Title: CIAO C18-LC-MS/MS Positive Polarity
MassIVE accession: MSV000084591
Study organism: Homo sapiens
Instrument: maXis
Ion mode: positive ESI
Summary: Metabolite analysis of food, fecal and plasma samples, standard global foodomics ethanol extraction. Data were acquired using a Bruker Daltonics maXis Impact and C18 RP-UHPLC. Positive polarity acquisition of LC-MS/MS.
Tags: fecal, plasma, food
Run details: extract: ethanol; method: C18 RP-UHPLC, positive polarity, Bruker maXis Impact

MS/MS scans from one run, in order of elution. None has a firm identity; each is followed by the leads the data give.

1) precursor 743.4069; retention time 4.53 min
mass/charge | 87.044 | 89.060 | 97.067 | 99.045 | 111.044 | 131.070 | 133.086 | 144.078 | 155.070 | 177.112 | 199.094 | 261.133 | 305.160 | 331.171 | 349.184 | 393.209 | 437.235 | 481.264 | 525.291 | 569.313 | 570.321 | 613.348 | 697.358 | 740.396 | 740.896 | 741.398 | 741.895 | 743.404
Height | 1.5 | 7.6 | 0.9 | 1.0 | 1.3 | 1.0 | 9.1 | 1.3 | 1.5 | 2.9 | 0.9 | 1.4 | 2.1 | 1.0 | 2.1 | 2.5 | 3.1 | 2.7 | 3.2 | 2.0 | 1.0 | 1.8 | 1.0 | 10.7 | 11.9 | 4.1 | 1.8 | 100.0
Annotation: Fragments with one fitting formula: 99.045 C5H7O2+, 89.060 C4H9O2+, 87.044 C4H7O2+. Commonly read as 89.060 (polyethylene glycol unit), though other structures fit. Formula: undetermined. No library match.

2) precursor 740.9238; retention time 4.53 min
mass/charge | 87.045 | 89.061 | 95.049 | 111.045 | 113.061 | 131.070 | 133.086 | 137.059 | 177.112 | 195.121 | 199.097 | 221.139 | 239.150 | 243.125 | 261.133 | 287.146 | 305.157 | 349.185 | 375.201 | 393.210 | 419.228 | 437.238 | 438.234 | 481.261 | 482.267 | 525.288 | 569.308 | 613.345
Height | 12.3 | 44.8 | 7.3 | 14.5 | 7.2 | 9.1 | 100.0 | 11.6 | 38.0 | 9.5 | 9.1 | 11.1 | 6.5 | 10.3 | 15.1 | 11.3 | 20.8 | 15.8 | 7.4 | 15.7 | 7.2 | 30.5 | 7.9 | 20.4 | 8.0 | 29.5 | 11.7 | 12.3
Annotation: Fragments with one fitting formula: 111.045 C6H7O2+, 89.061 C4H9O2+, 87.045 C4H7O2+. Commonly read as 89.061 (polyethylene glycol unit), though other structures fit. Formula: undetermined. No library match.

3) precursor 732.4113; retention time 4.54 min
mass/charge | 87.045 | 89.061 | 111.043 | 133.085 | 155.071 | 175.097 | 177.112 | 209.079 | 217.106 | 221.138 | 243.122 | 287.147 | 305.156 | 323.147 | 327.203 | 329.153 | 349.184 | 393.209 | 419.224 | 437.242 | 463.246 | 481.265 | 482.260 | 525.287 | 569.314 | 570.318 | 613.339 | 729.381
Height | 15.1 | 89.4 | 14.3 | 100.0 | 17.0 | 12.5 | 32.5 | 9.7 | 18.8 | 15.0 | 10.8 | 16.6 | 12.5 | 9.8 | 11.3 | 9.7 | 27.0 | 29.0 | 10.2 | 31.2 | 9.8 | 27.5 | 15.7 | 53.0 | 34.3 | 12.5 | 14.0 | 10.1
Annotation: Fragments with one fitting formula: 155.071 C8H11O3+, 89.061 C4H9O2+, 87.045 C4H7O2+. Commonly read as 89.061 (polyethylene glycol unit), though other structures fit. Formula: undetermined. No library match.

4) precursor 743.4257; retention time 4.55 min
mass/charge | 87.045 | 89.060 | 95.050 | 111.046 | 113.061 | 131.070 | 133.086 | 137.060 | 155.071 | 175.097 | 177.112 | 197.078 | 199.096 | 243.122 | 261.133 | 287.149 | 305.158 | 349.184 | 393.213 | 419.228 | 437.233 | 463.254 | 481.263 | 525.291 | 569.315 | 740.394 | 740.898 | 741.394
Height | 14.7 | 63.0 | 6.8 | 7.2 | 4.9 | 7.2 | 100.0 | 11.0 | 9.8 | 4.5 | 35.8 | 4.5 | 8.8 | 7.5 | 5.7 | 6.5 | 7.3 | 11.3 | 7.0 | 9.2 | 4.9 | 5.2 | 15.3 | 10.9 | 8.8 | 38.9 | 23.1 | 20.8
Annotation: Fragments with one fitting formula: 155.071 C8H11O3+, 95.050 C6H7O+, 89.060 C4H9O2+, 87.045 C4H7O2+. Commonly read as 89.060 (polyethylene glycol unit), though other structures fit. Formula: undetermined. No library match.

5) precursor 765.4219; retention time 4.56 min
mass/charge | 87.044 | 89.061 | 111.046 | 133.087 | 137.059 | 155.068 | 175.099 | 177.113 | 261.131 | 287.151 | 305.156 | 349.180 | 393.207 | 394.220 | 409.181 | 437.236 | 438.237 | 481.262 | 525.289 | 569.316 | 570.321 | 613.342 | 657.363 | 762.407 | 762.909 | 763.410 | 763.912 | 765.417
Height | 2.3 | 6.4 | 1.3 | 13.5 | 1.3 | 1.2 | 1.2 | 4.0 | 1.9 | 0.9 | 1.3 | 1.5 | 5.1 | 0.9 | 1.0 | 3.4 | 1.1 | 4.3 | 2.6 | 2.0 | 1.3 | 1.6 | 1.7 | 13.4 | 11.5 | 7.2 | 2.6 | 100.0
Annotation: Fragments with one fitting formula: 133.087 C6H13O3+, 89.061 C4H9O2+, 87.044 C4H7O2+. Commonly read as 133.087 (polyethylene glycol unit), 89.061 (polyethylene glycol unit), though other structures fit. Formula: undetermined. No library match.

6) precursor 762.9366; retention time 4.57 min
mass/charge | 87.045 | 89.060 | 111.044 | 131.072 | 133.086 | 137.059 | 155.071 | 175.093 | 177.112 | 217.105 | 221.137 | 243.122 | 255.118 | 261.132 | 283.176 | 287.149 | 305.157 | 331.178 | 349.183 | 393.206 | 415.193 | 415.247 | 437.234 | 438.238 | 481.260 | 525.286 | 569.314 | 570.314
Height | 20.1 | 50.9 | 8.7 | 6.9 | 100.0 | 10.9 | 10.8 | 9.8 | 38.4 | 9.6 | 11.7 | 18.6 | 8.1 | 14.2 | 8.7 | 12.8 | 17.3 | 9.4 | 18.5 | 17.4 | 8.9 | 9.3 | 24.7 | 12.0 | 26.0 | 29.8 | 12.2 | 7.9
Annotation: Fragments with one fitting formula: 155.071 C8H11O3+, 89.060 C4H9O2+, 87.045 C4H7O2+. Commonly read as 89.060 (polyethylene glycol unit), though other structures fit. Formula: undetermined. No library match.

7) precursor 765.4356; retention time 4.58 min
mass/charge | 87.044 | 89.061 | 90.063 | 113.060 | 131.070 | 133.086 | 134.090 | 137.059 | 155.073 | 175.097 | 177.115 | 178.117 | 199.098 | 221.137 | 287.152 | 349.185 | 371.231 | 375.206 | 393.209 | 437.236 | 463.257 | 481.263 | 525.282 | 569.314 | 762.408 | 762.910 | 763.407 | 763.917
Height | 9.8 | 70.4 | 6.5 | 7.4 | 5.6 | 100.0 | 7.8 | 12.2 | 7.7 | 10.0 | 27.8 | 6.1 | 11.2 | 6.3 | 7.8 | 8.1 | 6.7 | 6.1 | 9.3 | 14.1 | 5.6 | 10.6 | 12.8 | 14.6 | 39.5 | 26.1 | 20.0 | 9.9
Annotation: Fragments with one fitting formula: 133.086 C6H13O3+, 87.044 C4H7O2+. Commonly read as 133.086 (polyethylene glycol unit), though other structures fit. Formula: undetermined. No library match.

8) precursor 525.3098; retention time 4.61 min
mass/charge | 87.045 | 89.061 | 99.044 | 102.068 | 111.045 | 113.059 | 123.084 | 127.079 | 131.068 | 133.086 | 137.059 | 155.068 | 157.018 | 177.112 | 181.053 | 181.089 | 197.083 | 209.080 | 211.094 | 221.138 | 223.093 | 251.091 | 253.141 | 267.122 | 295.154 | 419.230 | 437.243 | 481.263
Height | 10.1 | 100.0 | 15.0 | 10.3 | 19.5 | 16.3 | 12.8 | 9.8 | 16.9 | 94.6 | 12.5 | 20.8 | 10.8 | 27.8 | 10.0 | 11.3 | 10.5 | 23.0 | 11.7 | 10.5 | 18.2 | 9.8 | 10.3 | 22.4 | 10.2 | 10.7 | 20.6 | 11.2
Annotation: Fragments with one fitting formula: 89.061 C4H9O2+, 87.045 C4H7O2+. Commonly read as 89.061 (polyethylene glycol unit), though other structures fit. Formula: undetermined. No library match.

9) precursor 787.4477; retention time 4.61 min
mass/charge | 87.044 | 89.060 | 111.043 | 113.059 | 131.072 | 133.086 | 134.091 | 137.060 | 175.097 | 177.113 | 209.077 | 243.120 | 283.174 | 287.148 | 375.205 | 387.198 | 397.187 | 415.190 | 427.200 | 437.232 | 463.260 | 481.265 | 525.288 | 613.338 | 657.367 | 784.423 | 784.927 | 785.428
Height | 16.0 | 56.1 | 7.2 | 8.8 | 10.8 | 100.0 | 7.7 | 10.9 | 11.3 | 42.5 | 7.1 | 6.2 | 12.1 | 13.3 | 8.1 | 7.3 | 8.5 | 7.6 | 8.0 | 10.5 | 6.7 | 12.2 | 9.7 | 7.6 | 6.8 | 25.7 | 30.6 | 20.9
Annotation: Fragments with one fitting formula: 89.060 C4H9O2+, 87.044 C4H7O2+. Commonly read as 89.060 (polyethylene glycol unit), though other structures fit. Formula: undetermined. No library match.

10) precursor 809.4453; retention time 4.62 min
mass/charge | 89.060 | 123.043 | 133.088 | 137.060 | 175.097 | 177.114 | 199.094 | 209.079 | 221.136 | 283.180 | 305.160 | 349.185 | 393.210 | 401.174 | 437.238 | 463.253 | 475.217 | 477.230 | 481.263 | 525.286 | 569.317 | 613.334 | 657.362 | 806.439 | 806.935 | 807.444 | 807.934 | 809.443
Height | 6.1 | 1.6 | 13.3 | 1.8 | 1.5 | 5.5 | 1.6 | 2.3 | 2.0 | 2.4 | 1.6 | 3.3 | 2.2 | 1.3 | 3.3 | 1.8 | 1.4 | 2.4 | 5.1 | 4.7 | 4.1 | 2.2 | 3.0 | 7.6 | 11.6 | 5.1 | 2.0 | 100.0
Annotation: Fragments with one fitting formula: 89.060 C4H9O2+. Commonly read as 89.060 (polyethylene glycol unit), though other structures fit. Formula: undetermined. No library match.

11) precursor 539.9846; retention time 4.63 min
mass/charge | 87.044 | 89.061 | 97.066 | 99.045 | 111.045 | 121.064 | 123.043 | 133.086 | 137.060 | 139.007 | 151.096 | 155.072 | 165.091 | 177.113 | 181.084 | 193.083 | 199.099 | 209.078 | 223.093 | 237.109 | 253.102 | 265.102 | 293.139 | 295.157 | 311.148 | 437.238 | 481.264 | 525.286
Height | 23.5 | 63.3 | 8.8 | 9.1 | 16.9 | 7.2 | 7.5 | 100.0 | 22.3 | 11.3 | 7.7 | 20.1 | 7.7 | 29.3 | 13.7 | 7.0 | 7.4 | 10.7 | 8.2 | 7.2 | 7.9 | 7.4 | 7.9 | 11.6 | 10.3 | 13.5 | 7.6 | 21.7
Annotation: Fragments with one fitting formula: 133.086 C6H13O3+, 111.045 C6H7O2+, 99.045 C5H7O2+, 97.066 C6H9O+, 89.061 C4H9O2+, 87.044 C4H7O2+. Commonly read as 133.086 (polyethylene glycol unit), 89.061 (polyethylene glycol unit), though other structures fit. Formula: undetermined. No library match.

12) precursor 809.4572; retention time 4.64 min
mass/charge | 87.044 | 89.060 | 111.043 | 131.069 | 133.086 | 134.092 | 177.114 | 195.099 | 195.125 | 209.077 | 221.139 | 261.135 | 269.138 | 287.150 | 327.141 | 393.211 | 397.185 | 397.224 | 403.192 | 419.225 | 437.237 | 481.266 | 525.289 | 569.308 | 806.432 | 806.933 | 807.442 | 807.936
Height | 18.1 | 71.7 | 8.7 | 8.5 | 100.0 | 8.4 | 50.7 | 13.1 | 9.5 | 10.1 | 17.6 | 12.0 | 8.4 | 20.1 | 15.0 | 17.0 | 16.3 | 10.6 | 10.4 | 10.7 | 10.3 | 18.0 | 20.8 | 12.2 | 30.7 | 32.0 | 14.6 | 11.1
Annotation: Fragments with one fitting formula: 89.060 C4H9O2+, 87.044 C4H7O2+. Commonly read as 89.060 (polyethylene glycol unit), though other structures fit. Formula: undetermined. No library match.

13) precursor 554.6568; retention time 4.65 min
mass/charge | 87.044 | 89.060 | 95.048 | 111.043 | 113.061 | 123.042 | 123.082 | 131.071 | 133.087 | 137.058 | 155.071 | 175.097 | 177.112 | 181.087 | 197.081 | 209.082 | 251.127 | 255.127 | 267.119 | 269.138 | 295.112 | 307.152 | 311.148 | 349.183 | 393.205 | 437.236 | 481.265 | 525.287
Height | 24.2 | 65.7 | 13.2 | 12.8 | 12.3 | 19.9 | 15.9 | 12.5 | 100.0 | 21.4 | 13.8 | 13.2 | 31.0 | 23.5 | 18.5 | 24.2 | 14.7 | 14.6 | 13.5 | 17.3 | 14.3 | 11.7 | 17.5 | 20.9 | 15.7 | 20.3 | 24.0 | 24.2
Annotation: Fragments with one fitting formula: 155.071 C8H11O3+, 133.087 C6H13O3+, 131.071 C6H11O3+, 113.061 C6H9O2+, 89.060 C4H9O2+, 87.044 C4H7O2+. Commonly read as 133.087 (polyethylene glycol unit), 89.060 (polyethylene glycol unit), though other structures fit. Formula: undetermined. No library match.

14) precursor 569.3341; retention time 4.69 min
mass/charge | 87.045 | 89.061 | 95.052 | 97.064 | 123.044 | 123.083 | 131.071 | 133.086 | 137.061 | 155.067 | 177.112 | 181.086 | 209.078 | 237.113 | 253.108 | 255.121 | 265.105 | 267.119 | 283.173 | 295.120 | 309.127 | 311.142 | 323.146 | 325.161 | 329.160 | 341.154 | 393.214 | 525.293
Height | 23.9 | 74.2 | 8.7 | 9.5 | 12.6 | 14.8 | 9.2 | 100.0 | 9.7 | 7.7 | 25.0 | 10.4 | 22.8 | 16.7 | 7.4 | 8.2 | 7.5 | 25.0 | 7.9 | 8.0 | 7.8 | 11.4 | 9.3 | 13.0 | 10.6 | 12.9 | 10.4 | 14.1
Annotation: Fragments with one fitting formula: 131.071 C6H11O3+, 89.061 C4H9O2+, 87.045 C4H7O2+. Commonly read as 89.061 (polyethylene glycol unit), though other structures fit. Formula: undetermined. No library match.

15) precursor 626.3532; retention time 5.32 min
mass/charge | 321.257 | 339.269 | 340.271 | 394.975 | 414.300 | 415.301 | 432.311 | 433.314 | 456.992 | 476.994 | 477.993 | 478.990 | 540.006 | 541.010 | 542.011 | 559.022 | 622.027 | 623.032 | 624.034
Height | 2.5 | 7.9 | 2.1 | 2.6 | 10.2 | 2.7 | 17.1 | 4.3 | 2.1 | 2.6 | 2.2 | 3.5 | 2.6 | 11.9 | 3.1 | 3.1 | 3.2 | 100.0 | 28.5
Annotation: Likely formula C32H51NO11 ([M+H]+, ion C32H52NO11+). Some main peaks are unassigned, so the spectrum may be mixed.

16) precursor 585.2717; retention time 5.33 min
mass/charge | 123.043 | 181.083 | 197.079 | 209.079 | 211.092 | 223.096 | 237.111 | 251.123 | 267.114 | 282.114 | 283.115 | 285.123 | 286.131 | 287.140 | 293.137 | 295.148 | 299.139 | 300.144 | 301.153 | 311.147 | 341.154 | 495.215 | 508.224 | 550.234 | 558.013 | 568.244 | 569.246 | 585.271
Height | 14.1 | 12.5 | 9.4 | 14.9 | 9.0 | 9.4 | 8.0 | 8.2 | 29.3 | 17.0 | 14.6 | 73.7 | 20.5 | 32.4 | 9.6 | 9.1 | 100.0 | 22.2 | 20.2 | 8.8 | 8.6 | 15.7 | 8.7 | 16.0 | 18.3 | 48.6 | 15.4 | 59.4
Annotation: Best ion formula, uncertain: C33H37N4O6+. Class: Tetrapyrroles and derivatives. Estimated probability 0.69.
Possible structures for C33H36N4O6 [M+H]+ (probability): C=CC1=C(C)C(=O)NC1=Cc1[nH]c(Cc2[nH]c(C=C3N=C4OCCC4=C3C)c(C)c2CCC(=O)O)c(CCC(=O)O)c1C: 0.15; C=C=c1c(C)c(O)[nH]c1=Cc1[nH]c(Cc2[nH]c(C=c3[nH]c(O)c(C)c3=C=C)c(C)c2CCC(=O)O)c(CCC(=O)O)c1C: 0.13; Lumirubin, C=CC1=C(C)C(=Cc2[nH]c(CC3=C(CCC(=O)O)C4(C)CC=C5C(=CC4=N3)NC(=O)C5C)c(CCC(=O)O)c2C)NC1=O: 0.11; CC=C1C(=Cc2[nH]c(C=c3[nH]c4c(c3CCC(=O)O)CCC3=C(CC)C(=O)N=C3C=4)c(CCC(=O)O)c2C)NC(=O)C1C: 0.04; something else: 0.57
Peak assignments: 223.096: C12H15O4+; 267.114: C16H15N2O2+; 282.114: C17H16NO3+; 285.123: C16H17N2O3+; 286.131: C16H18N2O3+•; 287.140: C16H19N2O3+; 295.148: C23H19+; 299.139: C17H19N2O3+; 341.154: C24H21O2+; 495.215: C30H29N3O4+•; 508.224: C31H30N3O4+; 550.234: C33H32N3O5+; 568.244: C33H34N3O6+; 585.271: precursor

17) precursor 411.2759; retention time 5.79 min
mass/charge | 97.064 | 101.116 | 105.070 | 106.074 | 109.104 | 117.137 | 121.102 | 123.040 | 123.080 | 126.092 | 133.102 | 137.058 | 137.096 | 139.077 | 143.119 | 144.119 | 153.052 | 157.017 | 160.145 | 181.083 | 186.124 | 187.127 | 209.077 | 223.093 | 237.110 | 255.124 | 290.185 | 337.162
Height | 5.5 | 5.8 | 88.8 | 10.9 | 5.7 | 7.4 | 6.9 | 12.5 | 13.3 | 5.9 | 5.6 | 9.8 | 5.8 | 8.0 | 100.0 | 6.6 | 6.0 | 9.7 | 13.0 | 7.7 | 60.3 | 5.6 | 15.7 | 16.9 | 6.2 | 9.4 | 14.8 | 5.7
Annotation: [M+H]+ of C24H34N4O2, probably CC(NC(=O)NCCCCCCNC(=O)NC(C)c1ccccc1)c1ccccc1. Estimated probability 0.75.
Possible structures for C24H34N4O2 [M+H]+ (probability): CC(NC(=O)NCCCCCCNC(=O)NC(C)c1ccccc1)c1ccccc1: 0.75; something else: 0.25
Peak assignments: 105.070: C8H9+ (*C(C)c1ccccc1); 121.102: C9H13+; 126.092: C7H12NO+; 133.102: C10H13+; 137.096: C9H13O+; 143.119: C7H15N2O+; 160.145: C7H18N3O+; 186.124: C8H16N3O2+

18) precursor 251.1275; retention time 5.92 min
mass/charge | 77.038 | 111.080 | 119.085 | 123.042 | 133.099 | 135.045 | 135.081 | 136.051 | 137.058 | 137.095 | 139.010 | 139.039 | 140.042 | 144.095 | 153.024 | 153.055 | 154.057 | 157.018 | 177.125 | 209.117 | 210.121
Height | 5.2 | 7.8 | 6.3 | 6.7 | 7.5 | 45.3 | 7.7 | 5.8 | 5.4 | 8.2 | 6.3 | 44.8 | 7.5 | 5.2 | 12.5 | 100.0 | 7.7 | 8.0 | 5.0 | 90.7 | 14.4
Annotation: Mass differences fit C2H2O to 209.117. Tentative formulas, best first: C14H19O4+ (score 0.55, explains 47%). Top candidate: [M+H]+ of C14H18O4. Assuming C14H19O4+: assigned ions: 209.117 C12H17O3+, 153.055 C8H9O3+, 139.039 C7H7O3+, 135.081 C9H11O+, 135.045 C8H7O2+. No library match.

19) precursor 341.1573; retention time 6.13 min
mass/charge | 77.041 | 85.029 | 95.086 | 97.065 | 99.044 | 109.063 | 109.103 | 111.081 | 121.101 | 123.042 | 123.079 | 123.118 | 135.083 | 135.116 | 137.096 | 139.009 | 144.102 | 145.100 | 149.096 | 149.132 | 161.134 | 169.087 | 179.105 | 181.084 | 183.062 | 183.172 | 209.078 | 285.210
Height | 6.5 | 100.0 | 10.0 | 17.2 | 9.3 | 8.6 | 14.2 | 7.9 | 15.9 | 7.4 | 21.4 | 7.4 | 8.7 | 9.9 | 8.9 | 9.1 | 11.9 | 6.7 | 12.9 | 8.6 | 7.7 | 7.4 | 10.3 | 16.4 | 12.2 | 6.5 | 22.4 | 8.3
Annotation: Best ion formula, uncertain: C15H26NaO7+. Estimated probability 0.54.
Peak assignments: 85.029: C4H5O2+; 95.086: C7H11+; 97.065: C6H9O+; 99.044: C5H7O2+; 109.063: C5H10NaO+; 109.103: C8H13+; 111.081: C7H11O+; 123.118: C9H15+; 137.096: C9H13O+; 149.096: C10H13O+; 169.087: C9H13O3+; 179.105: C9H16NaO2+
